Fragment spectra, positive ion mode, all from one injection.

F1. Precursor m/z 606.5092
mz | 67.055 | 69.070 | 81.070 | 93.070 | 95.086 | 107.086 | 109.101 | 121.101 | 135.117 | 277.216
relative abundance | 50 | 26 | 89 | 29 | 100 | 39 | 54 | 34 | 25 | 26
ion | C5H7+ | C5H9+ | C6H9+ | C7H9+ | C7H11+ | C8H11+ | C8H13+ | - | - | C18H29O2+
Annotation: Ion C37H68NO5+, likely [M+NH4]+ of C37H64O5; structure open. Estimated probability 0.74. Retention 457 s.

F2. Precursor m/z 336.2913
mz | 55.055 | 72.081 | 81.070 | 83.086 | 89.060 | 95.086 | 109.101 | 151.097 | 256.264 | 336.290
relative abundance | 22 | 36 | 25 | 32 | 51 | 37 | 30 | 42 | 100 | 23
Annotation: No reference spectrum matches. No formula scored well. Fragments with one fitting formula: 109.101 C8H13+, 95.086 C7H11+, 89.060 C4H9O2+, 83.086 C6H11+, 81.070 C6H9+, 72.081 C4H10N+, 55.055 C4H7+. Possible markers: 89.060 (polyethylene glycol unit). Retention 436 s.

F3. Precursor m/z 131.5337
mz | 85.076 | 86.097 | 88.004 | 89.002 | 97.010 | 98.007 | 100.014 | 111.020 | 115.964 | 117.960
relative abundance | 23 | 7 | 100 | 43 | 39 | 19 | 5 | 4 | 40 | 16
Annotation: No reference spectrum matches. No formula scored well. Retention 468 s.

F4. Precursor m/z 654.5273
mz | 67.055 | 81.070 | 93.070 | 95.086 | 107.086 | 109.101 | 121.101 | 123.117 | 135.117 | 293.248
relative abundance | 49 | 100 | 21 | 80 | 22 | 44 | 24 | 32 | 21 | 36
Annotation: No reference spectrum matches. Candidate ion formulas, none certain: C45H68NO2+ (score 0.26, explains 100%). Fragments with one fitting formula: 123.117 C9H15+, 109.101 C8H13+, 107.086 C8H11+, 95.086 C7H11+, 93.070 C7H9+, 81.070 C6H9+, 67.055 C5H7+. Retention 443 s.

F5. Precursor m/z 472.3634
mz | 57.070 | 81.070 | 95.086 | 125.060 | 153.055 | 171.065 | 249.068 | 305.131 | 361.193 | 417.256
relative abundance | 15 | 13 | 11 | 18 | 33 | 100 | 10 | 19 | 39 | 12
ion | C4H9+ | C6H9+ | C7H11+ | C7H9O2+ | C8H9O3+ | C8H11O4+ | - | - | - | -
Annotation: Ion C26H50NO6+, likely [M+NH4]+ of C26H46O6; structure open. Estimated probability 0.88. Retention 440 s.

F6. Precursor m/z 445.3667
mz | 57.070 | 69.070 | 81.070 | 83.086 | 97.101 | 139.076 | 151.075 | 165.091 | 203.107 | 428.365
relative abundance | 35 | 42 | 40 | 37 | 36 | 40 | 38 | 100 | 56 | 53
ion | C4H9+ | C5H9+ | C6H9+ | C6H11+ | C7H13+ | C8H11O2+ | C9H11O2+ | C10H13O2+ | C13H15O2+ | C29H48O2+•
Annotation: Ion C29H49O3+, likely [M+H]+ of C29H48O3; structure open. Estimated probability 0.71. Retention 481 s.
Structure candidates for C29H48O3 [M+H]+, most likely first: Cc1c(C)c2c(c(C)c1O)CC(=O)C(C)(CCCC(C)CCCC(C)CCCC(C)C)O2, p=0.08; Cc1c(C)c2c(c(C)c1O)C(=O)CC(C)(CCCC(C)CCCC(C)CCCC(C)C)O2, p=0.04; CC(=CC(=O)c1c(C)c(O)c(C)c(C)c1O)CCCC(C)CCCC(C)CCCC(C)C, p=0.04; Cc1c(C)c2c(c(C)c1O)C1OC1C(C)(CCCC(C)CCCC(C)CCCC(C)C)O2 (in silico), p=0.03; none of these, p=0.81

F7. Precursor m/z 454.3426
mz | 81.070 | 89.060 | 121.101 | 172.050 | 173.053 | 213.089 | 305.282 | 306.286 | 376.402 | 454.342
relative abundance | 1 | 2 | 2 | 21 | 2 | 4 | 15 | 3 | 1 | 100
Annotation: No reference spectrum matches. No formula scored well. Fragments with one fitting formula: 89.060 C4H9O2+, 81.070 C6H9+. Retention 417 s.

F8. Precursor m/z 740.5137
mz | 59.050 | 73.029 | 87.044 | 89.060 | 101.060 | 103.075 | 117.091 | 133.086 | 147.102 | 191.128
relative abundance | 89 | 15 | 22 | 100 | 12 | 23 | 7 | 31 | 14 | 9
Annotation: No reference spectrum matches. No formula scored well. Fragments with one fitting formula: 147.102 C7H15O3+, 117.091 C6H13O2+, 103.075 C5H11O2+, 101.060 C5H9O2+, 89.060 C4H9O2+, 87.044 C4H7O2+, 73.029 C3H5O2+, 59.050 C3H7O+. Possible markers: 89.060 (polyethylene glycol unit). Retention 424 s.

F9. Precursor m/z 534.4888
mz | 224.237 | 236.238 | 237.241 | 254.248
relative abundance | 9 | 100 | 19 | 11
ion | C15H30N+ | C16H30N+ | - | C16H32NO+
Annotation: A weak lead: Cer 34:3;O2, C34H63NO3, [M+H]+. Estimated probability 0.67. Retention 473 s.

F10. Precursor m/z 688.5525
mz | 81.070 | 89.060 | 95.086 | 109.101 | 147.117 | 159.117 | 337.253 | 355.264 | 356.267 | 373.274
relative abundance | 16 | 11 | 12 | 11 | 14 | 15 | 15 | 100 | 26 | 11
ion | C6H9+ | - | C7H11+ | C8H13+ | C11H15+ | C12H15+ | C24H33O+ | C24H35O2+ | - | C24H37O3+
Annotation: Tentatively cholic acid-C18:2, CCCCCC=CCC=CCCCCCCCC(=O)OC1CCC2(C)C(C1)CC(O)C1C2CC(O)C2(C)C(C(C)CCC(=O)O)CCC12 or a related isomer (C42H70O6, [M+NH4]+). Estimated probability 0.68. Retention 457 s.
Structure candidates for C42H70O6 [M+NH4]+, most likely first: cholic acid-C18:2, CCCCCC=CCC=CCCCCCCCC(=O)OC1CCC2(C)C(C1)CC(O)C1C2CC(O)C2(C)C(C(C)CCC(=O)O)CCC12, p=0.68; none of these, p=0.32

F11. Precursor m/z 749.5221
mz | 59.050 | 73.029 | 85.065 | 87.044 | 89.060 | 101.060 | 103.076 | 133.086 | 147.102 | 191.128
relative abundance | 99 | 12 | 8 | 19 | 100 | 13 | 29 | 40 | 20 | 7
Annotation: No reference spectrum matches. Candidate ion formulas, none certain: C43H73O10+ (score 0.31, explains 97%). Fragments with one fitting formula: 147.102 C7H15O3+, 103.076 C5H11O2+, 101.060 C5H9O2+, 89.060 C4H9O2+, 87.044 C4H7O2+, 85.065 C5H9O+, 73.029 C3H5O2+, 59.050 C3H7O+. Possible markers: 89.060 (polyethylene glycol unit). Retention 426 s.

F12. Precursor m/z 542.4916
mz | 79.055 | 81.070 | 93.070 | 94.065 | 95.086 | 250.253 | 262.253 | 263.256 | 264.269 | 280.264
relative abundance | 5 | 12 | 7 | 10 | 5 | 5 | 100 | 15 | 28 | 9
ion | C6H7+ | C6H9+ | C7H9+ | C6H8N+ | C7H11+ | C17H32N+ | C18H32N+ | - | C18H34N+ | C18H34NO+
Annotation: A weak lead: Cer 36:4;O2, C36H65NO3, [M+H-H2O]+. Estimated probability 0.59. Retention 481 s.

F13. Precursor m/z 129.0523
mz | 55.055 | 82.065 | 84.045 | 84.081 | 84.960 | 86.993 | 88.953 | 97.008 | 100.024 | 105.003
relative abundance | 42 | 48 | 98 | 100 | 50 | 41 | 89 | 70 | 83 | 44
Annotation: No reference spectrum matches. No formula scored well. Fragments with one fitting formula: 84.045 C4H6NO+. Possible markers: 84.045 (glutamate or glutamine fragment). Retention 538 s.

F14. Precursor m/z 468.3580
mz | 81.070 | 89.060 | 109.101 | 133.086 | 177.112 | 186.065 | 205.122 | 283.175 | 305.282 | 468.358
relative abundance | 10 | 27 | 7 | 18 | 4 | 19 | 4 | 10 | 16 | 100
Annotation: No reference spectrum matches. No formula scored well. Fragments with one fitting formula: 109.101 C8H13+, 89.060 C4H9O2+, 81.070 C6H9+. Possible markers: 89.060 (polyethylene glycol unit). Retention 431 s.

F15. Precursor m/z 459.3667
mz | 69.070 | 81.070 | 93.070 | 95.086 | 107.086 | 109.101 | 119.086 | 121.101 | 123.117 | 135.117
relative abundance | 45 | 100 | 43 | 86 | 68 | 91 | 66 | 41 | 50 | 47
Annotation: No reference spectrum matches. Candidate ion formulas, none certain: C30H51OS+ (score 0.77, explains 100%). Under C30H51OS+: peaks explained: 123.117 C9H15+, 119.086 C9H11+, 109.101 C8H13+, 107.086 C8H11+, 95.086 C7H11+, 93.070 C7H9+, 81.070 C6H9+, 69.070 C5H9+. Retention 458 s.

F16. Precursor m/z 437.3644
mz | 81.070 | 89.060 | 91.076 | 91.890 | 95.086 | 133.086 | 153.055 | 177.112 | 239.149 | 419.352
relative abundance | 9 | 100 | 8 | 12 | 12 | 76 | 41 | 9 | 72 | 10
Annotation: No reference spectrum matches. No formula scored well. Fragments with one fitting formula: 153.055 C8H9O3+, 95.086 C7H11+, 91.076 C4H11O2+, 89.060 C4H9O2+, 81.070 C6H9+. Possible markers: 89.060 (polyethylene glycol unit). Retention 433 s.

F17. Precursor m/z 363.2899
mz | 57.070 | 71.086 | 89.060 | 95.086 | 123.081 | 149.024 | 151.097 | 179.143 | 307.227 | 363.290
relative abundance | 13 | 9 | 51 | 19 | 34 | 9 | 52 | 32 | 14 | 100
ion | C4H9+ | C5H11+ | - | C7H11+ | C8H11O+ | - | - | C12H19O+ | C19H31O3+ (C4H8 lost) | C23H39O3+ (precursor)
Annotation: Ion formula C23H39O3+; adduct and structure open. Estimated probability 0.93. Retention 437 s.
Structure candidates for C23H38O3 [M+H]+, most likely first: methyl 11-(3,4-dimethyl-5-pentylfuran-2-yl)undec-10-enoate, CCCCCc1oc(C=CCCCCCCCCC(=O)OC)c(C)c1C, p=0.12; none of these, p=0.88

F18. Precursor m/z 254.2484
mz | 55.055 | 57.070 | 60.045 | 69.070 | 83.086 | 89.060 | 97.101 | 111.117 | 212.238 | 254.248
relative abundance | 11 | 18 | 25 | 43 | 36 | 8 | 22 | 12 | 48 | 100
ion | C4H7+ | C4H9+ | C2H6NO+ | C5H9+ | C6H11+ | - | C7H13+ | C8H15+ | C14H30N+ (C2H2O lost) | C16H32NO+ (precursor)
Annotation: Ion C16H32NO+, likely [M+H]+ of C16H31NO; structure open. Estimated probability 0.79. Retention 491 s.

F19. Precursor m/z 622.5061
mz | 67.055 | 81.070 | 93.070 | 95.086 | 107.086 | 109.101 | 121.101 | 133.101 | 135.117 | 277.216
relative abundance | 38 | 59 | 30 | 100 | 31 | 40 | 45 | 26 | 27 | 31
ion | C5H7+ | C6H9+ | C7H9+ | C7H11+ | C8H11+ | C8H13+ | - | - | - | C18H29O2+
Annotation: Best ion formula, uncertain: C37H68NO6+. Estimated probability 0.53. Retention 414 s.
Structure candidates for C37H64O6 [M+NH4]+, most likely first: CCCCCC1OC1CC=CCCCCCCCC(=O)OCOC(=O)CCCCCCCC=CCC1OC1CCCCC, p=0.10; CCCCCCCCCCC(O)C1CCC(C2CCC(C3CCC(CCCCCCCCCC4=CC(C)OC4=O)O3)O2)O1, p=0.04; Chamuvarinin, CCCCCCC1CCCC(C2CCC(C3CCC(C(O)CCCCCCCCCCCCC4=CC(C)OC4=O)O3)O2)O1, p=0.04; CCCCCCCCCCC(O)C1CCC(C2CCC(C(O)CCCCCCCCCC=CCC3=CC(C)OC3=O)O2)O1, p=0.04; CCCCCCCCCCCCC(O)C1CCC(C2CCC(CC=CCCCCCCC(O)CC3=CC(C)OC3=O)O2)O1, p=0.03; none of these, p=0.75

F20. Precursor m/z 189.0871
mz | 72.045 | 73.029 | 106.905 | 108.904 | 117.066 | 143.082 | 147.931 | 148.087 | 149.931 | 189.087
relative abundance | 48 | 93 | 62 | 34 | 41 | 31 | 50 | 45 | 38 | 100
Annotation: Best ion formula, uncertain: C7H13N2O4+. This spectrum alone may not be enough to confirm it. Retention 489 s.

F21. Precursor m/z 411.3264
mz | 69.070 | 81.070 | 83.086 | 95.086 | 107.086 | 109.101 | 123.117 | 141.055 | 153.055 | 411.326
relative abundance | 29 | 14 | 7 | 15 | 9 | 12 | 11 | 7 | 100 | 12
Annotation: Ion formula C28H43O2+; adduct and structure open. This scan alone may not settle the call. Some main peaks are unassigned, so the spectrum may be mixed. Retention 424 s.

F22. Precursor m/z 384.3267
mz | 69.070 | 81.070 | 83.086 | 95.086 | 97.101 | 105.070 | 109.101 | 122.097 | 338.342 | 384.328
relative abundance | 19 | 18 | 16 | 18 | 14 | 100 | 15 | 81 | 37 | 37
ion | C5H9+ | C6H9+ | C6H11+ | C7H11+ | C7H13+ | C8H9+ | C8H13+ | C8H12N+ | - | C26H42NO+ (precursor)
Annotation: A weak lead: FA 18:2 amide of phenethylamine, C26H41NO, [M+H]+. Estimated probability 0.56. Retention 414 s.

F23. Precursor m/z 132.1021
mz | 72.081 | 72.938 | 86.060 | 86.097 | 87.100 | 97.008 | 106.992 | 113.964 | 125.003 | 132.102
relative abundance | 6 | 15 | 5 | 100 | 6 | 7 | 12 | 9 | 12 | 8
ion | C4H10N+ (C2H4O2 lost) | - | C4H8NO+ (C2H6O lost) | C5H12N+ (CH2O2 lost) | - | - | - | - | - | C6H14NO2+ (precursor)
Annotation: Ion C6H14NO2+, likely [M+H]+ of C6H13NO2; structure open. Class: Carboxylic acids and derivatives. Estimated probability 0.81. Retention 558 s.

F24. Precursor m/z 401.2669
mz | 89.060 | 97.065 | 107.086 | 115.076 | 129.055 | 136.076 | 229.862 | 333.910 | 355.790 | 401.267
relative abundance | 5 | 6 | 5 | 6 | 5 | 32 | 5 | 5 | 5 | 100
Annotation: Ion formula C23H38NaO4+; adduct and structure open. Another ion of the same compound would help confirm this. Retention 423 s.

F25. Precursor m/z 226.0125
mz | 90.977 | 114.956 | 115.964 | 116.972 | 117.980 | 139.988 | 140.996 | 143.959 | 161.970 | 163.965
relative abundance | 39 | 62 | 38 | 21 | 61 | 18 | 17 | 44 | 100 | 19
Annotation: Likely inorganic or metal-containing ion. Estimated probability 0.80. Retention 497 s.

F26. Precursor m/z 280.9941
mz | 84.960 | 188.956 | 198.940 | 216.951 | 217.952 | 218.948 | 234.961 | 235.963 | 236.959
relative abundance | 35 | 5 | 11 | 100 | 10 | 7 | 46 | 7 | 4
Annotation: Likely inorganic or metal-containing ion. Estimated probability 0.80. Retention 502 s.

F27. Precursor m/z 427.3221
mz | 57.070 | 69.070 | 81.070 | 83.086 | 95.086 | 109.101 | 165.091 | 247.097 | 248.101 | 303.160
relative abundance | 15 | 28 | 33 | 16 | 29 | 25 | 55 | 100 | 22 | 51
ion | C4H9+ | C5H9+ | C6H9+ | C6H11+ | C7H11+ | C8H13+ | C10H13O2+ | - | - | -
Annotation: Best ion formula, uncertain: C28H43O3+. Another ion of the same compound would help confirm this. Estimated probability 0.76. Retention 414 s.

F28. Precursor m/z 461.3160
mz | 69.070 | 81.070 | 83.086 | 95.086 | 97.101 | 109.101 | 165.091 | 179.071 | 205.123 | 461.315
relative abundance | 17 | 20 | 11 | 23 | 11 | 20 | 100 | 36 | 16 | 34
ion | C5H9+ | C6H9+ | C6H11+ | C7H11+ | C7H13+ | C8H13+ | C10H13O2+ | C11H10NNa+• | C13H17O2+ | C28H42N2NaO2+ (precursor)
Annotation: Best ion formula, uncertain: C28H42N2NaO2+. Another ion of the same compound would help confirm this. Estimated probability 0.73. Retention 412 s.

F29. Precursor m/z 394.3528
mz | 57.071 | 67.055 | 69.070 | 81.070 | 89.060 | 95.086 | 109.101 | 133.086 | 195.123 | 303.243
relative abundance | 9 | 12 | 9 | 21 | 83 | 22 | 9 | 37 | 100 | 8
ion | C4H9+ | C5H7+ | C5H9+ | C6H9+ | - | C7H11+ | C8H13+ | - | C8H19O5+ | -
Annotation: Ion C21H48NO5+, likely [M+NH4]+ of C21H44O5; structure open. Class: Organooxygen compounds. This scan alone may not settle the call. Estimated probability 0.89. Retention 434 s.
Structure candidates for C21H44O5 [M+NH4]+, most likely first: 2-[2-[2-(2-tridecoxyethoxy)ethoxy]ethoxy]ethanol, CCCCCCCCCCCCCOCCOCCOCCOCCO, p=0.12; 2-[2-[2-(2-tridecan-7-yloxyethoxy)ethoxy]ethoxy]ethanol, CCCCCCC(CCCCCC)OCCOCCOCCOCCO, p=0.06; CCCCCCCCCCCC(C)OCCOCCOCCOCCO (in silico), p=0.04; none of these, p=0.78

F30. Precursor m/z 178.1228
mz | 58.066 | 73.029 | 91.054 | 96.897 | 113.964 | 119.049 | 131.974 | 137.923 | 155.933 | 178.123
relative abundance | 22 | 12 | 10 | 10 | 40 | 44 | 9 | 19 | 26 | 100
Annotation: Best ion formula, uncertain: C11H16NO+. Retention 495 s.

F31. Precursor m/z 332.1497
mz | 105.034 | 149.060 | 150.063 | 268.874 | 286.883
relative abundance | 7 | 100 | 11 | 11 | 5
ion | C7H5O+ | C9H9O2+ | - | - | -
Annotation: Best ion formula, uncertain: C18H22NO5+. Another ion of the same compound would help confirm this. Estimated probability 0.83. Retention 494 s.

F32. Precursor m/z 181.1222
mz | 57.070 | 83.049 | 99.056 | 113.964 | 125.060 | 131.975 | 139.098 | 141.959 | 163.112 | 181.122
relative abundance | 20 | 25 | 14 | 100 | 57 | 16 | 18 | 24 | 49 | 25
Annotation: Ion C11H17O2+, likely [M+H]+ of C11H16O2; structure open. Retention 425 s.

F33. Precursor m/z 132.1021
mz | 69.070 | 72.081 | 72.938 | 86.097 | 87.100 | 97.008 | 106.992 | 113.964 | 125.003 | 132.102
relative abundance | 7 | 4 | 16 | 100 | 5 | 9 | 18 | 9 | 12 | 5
ion | C5H9+ (CH5NO2 lost) | C4H10N+ (C2H4O2 lost) | - | C5H12N+ (CH2O2 lost) | - | - | - | - | - | C6H14NO2+ (precursor)
Annotation: Ion C6H14NO2+, likely [M+H]+ of C6H13NO2; structure open. Class: Carboxylic acids and derivatives. Estimated probability 0.90. Retention 537 s.
Structure candidates for C6H13NO2 [M+H]+, most likely first: Leucine, CC(C)CC(N)C(=O)O, p=0.10; Norleucine, CCCCC(N)C(=O)O, p=0.04; Isoleucine, CCC(C)C(N)C(=O)O, p=0.03; none of these, p=0.83

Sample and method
Source: Mus musculus
MS platform: Q Exactive
Preparation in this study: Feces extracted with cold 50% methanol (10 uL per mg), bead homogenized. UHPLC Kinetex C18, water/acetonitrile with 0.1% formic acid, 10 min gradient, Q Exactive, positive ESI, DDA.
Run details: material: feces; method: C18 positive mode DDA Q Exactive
Title: Maternal Infant Mouse Antibiotics
